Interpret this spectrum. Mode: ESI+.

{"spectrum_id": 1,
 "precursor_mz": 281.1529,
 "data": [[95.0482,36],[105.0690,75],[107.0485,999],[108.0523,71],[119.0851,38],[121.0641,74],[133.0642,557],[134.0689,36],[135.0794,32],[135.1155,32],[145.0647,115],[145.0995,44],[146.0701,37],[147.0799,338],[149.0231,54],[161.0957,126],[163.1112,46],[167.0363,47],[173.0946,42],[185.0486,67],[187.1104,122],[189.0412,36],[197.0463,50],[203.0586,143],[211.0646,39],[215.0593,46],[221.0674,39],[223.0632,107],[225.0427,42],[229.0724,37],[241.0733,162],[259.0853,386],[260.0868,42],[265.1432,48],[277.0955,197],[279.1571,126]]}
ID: Tentative composition C19H21O2+. Eluted at 3.9 min.

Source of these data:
Organism: Homo sapiens
Instrument: impact
Preparation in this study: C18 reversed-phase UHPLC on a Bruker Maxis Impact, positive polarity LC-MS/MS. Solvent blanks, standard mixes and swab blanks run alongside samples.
Run details: method: C18 RP-UHPLC, positive mode, Bruker Maxis Impact
Title: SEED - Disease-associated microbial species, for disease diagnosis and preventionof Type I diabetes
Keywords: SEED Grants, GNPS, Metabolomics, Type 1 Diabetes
